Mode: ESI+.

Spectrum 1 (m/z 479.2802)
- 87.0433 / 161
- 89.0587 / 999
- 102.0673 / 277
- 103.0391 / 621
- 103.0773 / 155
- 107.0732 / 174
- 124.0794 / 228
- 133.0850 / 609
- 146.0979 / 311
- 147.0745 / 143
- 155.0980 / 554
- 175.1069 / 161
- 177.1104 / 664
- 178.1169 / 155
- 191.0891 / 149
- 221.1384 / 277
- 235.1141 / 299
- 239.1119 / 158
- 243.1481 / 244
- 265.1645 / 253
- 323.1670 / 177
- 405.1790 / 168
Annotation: Tentative composition C27H43O5S+. This ion alone may not settle the call. Observed at 3.6 min.

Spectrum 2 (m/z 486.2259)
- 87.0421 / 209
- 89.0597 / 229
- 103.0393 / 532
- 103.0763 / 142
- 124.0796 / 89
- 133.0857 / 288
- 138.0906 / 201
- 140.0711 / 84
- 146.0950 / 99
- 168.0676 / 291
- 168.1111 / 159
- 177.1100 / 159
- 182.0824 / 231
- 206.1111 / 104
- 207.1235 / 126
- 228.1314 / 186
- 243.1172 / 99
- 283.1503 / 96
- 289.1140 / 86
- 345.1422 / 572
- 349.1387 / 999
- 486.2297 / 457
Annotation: By mass alone: 140.0711 C7H10NO2+, 103.0393 C4H7O3+, 89.0597 C4H9O2+. Possible markers: 89.0597 (polyethylene glycol unit). Observed at 3.6 min.

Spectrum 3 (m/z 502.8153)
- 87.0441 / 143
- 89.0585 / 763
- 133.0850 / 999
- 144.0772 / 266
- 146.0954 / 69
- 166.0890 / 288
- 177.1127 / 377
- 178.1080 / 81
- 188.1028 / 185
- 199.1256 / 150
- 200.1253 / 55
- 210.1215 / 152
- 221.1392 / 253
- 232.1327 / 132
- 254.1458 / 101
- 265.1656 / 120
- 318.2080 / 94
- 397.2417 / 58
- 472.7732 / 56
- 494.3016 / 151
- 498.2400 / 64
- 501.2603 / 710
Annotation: By mass alone: 146.0954 C10H12N+, 87.0441 C4H7O2+. Observed at 3.6 min.

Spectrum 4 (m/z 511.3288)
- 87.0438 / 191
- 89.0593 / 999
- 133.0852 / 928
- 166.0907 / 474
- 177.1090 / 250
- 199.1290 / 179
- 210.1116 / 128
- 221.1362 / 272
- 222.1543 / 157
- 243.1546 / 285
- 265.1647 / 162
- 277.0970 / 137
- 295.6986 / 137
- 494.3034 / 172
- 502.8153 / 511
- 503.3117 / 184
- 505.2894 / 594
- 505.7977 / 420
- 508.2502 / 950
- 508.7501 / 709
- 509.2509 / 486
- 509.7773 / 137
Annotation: Tentative composition C28H47O8+. A better scan would help confirm this. Some main peaks are unassigned, so the spectrum may be mixed. Observed at 3.6 min.

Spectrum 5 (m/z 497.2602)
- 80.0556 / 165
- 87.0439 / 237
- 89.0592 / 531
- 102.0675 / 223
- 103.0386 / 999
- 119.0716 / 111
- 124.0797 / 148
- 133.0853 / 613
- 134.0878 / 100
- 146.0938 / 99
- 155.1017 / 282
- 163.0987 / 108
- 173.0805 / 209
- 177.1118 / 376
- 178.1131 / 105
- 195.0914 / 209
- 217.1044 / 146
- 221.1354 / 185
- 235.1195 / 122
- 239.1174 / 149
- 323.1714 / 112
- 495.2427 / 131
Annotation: By mass alone: 103.0386 C4H7O3+, 89.0592 C4H9O2+, 87.0439 C4H7O2+. Possible markers: 89.0592 (polyethylene glycol unit). Observed at 3.6 min.

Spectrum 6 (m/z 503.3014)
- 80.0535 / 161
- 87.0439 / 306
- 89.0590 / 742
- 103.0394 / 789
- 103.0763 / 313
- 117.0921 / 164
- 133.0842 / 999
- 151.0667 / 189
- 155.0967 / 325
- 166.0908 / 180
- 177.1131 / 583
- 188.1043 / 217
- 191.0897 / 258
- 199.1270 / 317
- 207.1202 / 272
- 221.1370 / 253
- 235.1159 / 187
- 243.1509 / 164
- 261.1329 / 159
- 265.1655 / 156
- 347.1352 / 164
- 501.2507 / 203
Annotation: By mass alone: 103.0394 C4H7O3+, 89.0590 C4H9O2+, 87.0439 C4H7O2+. Possible markers: 89.0590 (polyethylene glycol unit). Observed at 3.6 min.

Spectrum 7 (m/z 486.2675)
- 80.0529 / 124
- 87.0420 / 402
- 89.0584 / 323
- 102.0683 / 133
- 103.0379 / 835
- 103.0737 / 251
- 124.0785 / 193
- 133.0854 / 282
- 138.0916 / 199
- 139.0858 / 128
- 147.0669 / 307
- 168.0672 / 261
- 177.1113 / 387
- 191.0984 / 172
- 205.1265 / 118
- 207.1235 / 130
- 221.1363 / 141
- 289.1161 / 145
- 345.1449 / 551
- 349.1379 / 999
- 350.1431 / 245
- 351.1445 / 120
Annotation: By mass alone: 138.0916 C8H12NO+, 103.0379 C4H7O3+. Observed at 3.6 min.

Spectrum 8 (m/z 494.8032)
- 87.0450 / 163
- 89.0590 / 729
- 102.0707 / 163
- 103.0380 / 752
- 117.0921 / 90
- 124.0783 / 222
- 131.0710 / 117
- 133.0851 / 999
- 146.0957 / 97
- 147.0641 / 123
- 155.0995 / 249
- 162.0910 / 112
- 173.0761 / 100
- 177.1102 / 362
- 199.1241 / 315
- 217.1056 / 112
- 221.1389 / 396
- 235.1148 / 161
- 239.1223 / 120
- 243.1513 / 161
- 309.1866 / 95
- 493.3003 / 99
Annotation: By mass alone: 146.0957 C10H12N+, 131.0710 C6H11O3+, 103.0380 C4H7O3+, 89.0590 C4H9O2+. Possible markers: 89.0590 (polyethylene glycol unit). Observed at 3.6 min.

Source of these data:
Source: Homo sapiens
Instrument: maXis impact HD
Extract: 90% ethanol-water
Material: stool (fecal swab)
Method: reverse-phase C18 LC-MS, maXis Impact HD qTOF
Project: American Gut Phase 1 - Metabolomics
